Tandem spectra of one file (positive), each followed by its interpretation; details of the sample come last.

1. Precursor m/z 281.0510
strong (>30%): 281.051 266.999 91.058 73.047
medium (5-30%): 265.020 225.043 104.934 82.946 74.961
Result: Reads as siloxane background ion. (p = 0.95). tR 15.0 min.

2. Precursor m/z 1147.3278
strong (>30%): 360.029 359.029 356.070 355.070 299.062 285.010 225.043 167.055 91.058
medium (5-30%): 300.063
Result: Reads as siloxane background ion. (p = 0.95). tR 15.0 min.

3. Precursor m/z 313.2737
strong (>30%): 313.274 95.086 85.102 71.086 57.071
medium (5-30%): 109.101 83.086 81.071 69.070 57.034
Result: Likely the lipid MG 16:0 (C19H38O4, [M+H-H2O]+). (p = 0.84). tR 15.0 min.
Assigned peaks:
57.034 C3H5O+
57.071 C4H9+
69.070 C5H9+
71.086 C5H11+
81.071 C6H9+
83.086 C6H11+
85.102 C6H13+
95.086 C7H11+
109.101 C8H13+
313.274 precursor

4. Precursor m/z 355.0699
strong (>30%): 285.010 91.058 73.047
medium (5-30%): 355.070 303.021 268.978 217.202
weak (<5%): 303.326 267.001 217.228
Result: Reads as siloxane background ion. (p = 0.95). tR 15.1 min.

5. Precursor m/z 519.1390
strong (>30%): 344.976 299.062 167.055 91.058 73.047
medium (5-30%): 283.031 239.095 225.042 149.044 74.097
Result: Reads as siloxane background ion. (p = 0.95). tR 15.1 min.

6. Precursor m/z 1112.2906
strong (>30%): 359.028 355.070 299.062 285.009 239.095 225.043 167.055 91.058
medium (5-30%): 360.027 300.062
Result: Reads as siloxane background ion. (p = 0.95). tR 15.1 min.

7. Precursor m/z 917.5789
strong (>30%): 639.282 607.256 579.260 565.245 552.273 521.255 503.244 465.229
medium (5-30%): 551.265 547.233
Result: Tentative composition C56H77N4O7+. (p = 0.54). tR 15.1 min.
Assigned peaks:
503.244 C31H35O6+
547.233 C30H33N3O7+•
551.265 C30H37N3O7+•
552.273 C30H38N3O7+
565.245 C33H33N4O5+
607.256 C35H35N4O6+
639.282 C36H39N4O7+
Chance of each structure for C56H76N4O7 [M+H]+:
C=Cc1c(C)c2cc3nc(c4c5nc(cc6[nH]c(cc1[nH]2)c(C)c6CC)C(C)=C5C(=O)OC4(OC)C(=O)OC)C(CCC(=O)OCC=C(C)CCCC(C)CCCC(C)CCCC(C)C)C3C (27%)
C=Cc1c2[nH]c(c1C)C=C1N=C(C(=C(O)C(=O)OC)C3=NC(=CC4=NC(=C2)C(C)=C4CC)C(C)=C3C(=O)OC)C(CCC(=O)OCC=C(C)CCCC(C)CCCC(C)CCCC(C)C)C1C (4%)
none of these (69%)

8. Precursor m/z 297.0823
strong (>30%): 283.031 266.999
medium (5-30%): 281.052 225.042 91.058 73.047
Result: Likely iron adduct ion: FeC10H25O4S+. (p = 0.68). tR 15.1 min.

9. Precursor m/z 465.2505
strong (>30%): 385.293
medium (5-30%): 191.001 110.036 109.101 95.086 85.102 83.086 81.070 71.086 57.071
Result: Small ions: 109.101 C8H13+, 95.086 C7H11+, 85.102 C6H13+, 83.086 C6H11+, 81.070 C6H9+. Tentative formulas, best first: C20H44NaO6P2+, score 0.12. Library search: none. tR 15.1 min.

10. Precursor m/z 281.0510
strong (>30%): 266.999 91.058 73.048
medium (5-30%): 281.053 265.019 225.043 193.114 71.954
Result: Reads as siloxane background ion. (p = 0.95). tR 15.1 min.

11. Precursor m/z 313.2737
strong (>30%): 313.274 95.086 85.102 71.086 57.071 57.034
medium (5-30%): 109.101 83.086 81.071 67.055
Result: Likely the lipid MG 16:0 (C19H38O4, [M+H-H2O]+). (p = 0.84). tR 15.1 min.
Assigned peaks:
57.034 C3H5O+
57.071 C4H9+
67.055 C5H7+
71.086 C5H11+
81.071 C6H9+
83.086 C6H11+
85.102 C6H13+
95.086 C7H11+
109.101 C8H13+
313.274 precursor

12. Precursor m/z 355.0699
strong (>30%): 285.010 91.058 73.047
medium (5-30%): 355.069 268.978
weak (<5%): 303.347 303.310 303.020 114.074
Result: Reads as siloxane background ion. (p = 0.95). tR 15.2 min.

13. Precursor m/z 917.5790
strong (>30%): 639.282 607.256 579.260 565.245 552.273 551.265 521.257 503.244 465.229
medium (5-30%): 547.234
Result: Tentative composition C56H77N4O7+. (p = 0.54). tR 15.2 min.
Assigned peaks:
503.244 C31H35O6+
521.257 C32H33N4O3+
547.234 C33H31N4O4+
551.265 C30H37N3O7+•
552.273 C30H38N3O7+
565.245 C33H33N4O5+
579.260 C34H35N4O5+
607.256 C35H35N4O6+
639.282 C36H39N4O7+
Chance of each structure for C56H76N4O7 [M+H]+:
C=Cc1c(C)c2cc3nc(c4c5nc(cc6[nH]c(cc1[nH]2)c(C)c6CC)C(C)=C5C(=O)OC4(OC)C(=O)OC)C(CCC(=O)OCC=C(C)CCCC(C)CCCC(C)CCCC(C)C)C3C (27%)
C=Cc1c2[nH]c(c1C)C=C1N=C(C(=C(O)C(=O)OC)C3=NC(=CC4=NC(=C2)C(C)=C4CC)C(C)=C3C(=O)OC)C(CCC(=O)OCC=C(C)CCCC(C)CCCC(C)CCCC(C)C)C1C (4%)
none of these (69%)

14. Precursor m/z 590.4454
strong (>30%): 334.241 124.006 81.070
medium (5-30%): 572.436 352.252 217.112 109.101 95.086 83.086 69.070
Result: Ion C32H64NO6S+, likely [M+H]+ of C32H63NO6S; structure open. (p = 0.90). tR 15.2 min.
Assigned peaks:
69.070 C5H9+
81.070 C6H9+
83.086 C6H11+
95.086 C7H11+
109.101 C8H13+
124.006 C2H6NO3S+
352.252 C17H38NO4S+
572.436 C32H62NO5S+ (H2O lost)
Chance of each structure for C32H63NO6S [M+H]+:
CC(C)CCCCCCCCCCCC(O)C(CS(=O)(=O)O)NC(=O)C(=O)CCCCCCCCCCC(C)C (30%)
CCCCCC=CCCCCCCC(O)C(=O)NC(CS(=O)(=O)O)C(O)CCCCCCCCCCCCCC (30%)
none of these (40%)

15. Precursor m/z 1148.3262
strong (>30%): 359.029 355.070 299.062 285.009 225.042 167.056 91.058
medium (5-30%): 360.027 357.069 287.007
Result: Reads as siloxane background ion. (p = 0.95). tR 15.2 min.

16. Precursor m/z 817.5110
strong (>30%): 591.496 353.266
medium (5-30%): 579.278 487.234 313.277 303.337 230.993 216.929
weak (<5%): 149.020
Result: Likely the lipid SQDG 32:0 (C41H78O12S, [M+Na]+). Another ion of the same compound would help confirm this. (p = 0.77). tR 15.2 min.
Assigned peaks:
149.020 C6H6NaO3+
216.929 C2HO10S+
487.234 C22H40NaO8S+

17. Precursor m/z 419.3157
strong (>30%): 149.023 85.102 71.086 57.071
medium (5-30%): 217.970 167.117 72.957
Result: Tentative formulas, best first: C26H43O4+, score 0.78. If right, neutral C26H42O4, [M+H]+. If C26H43O4+: main product ions: 149.023 C8H5O3+, 85.102 C6H13+, 71.086 C5H11+, 57.071 C4H9+. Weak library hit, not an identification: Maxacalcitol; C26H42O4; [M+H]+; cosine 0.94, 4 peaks. tR 15.3 min.

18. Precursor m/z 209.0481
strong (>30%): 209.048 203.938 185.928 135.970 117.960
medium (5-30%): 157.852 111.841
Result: Reads as inorganic or metal-containing ion. This scan alone may not settle the call. (p = 0.78). tR 15.3 min.

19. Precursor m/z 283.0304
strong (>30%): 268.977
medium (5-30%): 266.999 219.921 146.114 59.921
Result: Reads as inorganic or metal-containing ion. (p = 0.65). tR 15.4 min.

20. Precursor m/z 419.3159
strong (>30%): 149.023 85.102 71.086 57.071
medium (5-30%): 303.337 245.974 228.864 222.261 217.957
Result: Tentative formulas, best first: C26H43O4+, score 0.82. If right, neutral C26H42O4, [M+H]+. If C26H43O4+: main product ions: 149.023 C8H5O3+, 85.102 C6H13+, 71.086 C5H11+, 57.071 C4H9+. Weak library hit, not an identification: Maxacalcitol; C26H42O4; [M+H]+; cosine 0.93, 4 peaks. tR 15.4 min.

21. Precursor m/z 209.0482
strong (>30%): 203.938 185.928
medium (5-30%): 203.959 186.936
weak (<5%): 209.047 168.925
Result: Reads as inorganic or metal-containing ion. This scan alone may not settle the call. (p = 0.78). tR 15.4 min.

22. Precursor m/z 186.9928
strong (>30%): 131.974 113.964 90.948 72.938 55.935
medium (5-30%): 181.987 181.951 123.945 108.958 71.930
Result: Reads as inorganic or metal-containing ion. (p = 0.80). tR 15.4 min.

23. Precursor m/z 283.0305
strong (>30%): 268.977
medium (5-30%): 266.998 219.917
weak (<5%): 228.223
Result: Reads as inorganic or metal-containing ion. (p = 0.65). tR 15.4 min.

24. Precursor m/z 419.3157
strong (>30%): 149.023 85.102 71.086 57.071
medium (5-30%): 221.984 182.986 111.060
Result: Small ions: 149.023 C8H5O3+, 85.102 C6H13+, 71.086 C5H11+. No formula scored well. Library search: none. tR 15.5 min.

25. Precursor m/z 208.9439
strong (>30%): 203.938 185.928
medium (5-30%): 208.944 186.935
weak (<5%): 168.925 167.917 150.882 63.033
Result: Reads as inorganic or metal-containing ion. (p = 0.80). tR 15.5 min.

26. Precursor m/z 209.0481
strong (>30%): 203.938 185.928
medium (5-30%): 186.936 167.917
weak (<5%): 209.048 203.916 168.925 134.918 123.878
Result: Reads as inorganic or metal-containing ion. (p = 0.80). tR 15.5 min.

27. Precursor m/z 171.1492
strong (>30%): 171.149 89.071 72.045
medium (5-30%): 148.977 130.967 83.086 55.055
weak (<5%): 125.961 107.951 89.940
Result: Ion C9H19N2O+, likely [M+H]+ of C9H18N2O; structure open. (p = 0.90). tR 15.5 min.
Assigned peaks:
55.055 C4H7+ (C5H12N2O lost)
72.045 C3H6NO+ (C6H13N lost)
83.086 C6H11+ (C3H8N2O lost)
89.071 C3H9N2O+ (C6H10 lost)
171.149 precursor
Chance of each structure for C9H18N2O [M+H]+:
3-Cyclohexyl-1,1-dimethylurea, CN(C)C(=O)NC1CCCCC1 (28%)
none of these (72%)

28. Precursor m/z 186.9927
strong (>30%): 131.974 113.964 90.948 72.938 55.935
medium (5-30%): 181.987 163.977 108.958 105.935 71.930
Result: Reads as inorganic or metal-containing ion. (p = 0.80). tR 15.5 min.

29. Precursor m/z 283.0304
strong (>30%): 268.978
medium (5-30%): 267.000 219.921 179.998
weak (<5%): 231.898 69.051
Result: Reads as inorganic or metal-containing ion. (p = 0.65). tR 15.5 min.

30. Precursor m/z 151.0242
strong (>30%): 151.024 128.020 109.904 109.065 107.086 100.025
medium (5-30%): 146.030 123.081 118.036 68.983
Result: No formula scored well. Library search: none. tR 15.5 min.

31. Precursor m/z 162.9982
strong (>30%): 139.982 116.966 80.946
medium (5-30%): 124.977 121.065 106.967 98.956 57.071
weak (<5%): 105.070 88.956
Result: Reads as inorganic or metal-containing ion. (p = 0.80). tR 15.6 min.

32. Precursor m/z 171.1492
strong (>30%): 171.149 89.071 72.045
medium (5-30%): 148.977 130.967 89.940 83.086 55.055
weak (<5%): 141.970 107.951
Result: Ion C9H19N2O+, likely [M+H]+ of C9H18N2O; structure open. (p = 0.89). tR 15.6 min.
Assigned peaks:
55.055 C4H7+ (C5H12N2O lost)
72.045 C3H6NO+ (C6H13N lost)
83.086 C6H11+ (C3H8N2O lost)
89.071 C3H9N2O+ (C6H10 lost)
171.149 precursor
Chance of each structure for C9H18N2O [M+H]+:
3-Cyclohexyl-1,1-dimethylurea, CN(C)C(=O)NC1CCCCC1 (28%)
none of these (72%)

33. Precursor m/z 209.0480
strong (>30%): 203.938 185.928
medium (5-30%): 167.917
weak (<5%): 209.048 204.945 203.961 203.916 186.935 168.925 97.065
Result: Reads as inorganic or metal-containing ion. (p = 0.80). tR 15.6 min.

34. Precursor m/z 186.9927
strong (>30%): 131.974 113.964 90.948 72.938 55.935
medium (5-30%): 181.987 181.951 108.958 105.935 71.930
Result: Reads as inorganic or metal-containing ion. (p = 0.80). tR 15.6 min.

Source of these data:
Species: Fischerella muscicola PCC 7414
Acquired on: Q Exactive HF
Sample metadata: extract: solid phase extraction; setting: shaking flask culture; material: culture supernatant
Data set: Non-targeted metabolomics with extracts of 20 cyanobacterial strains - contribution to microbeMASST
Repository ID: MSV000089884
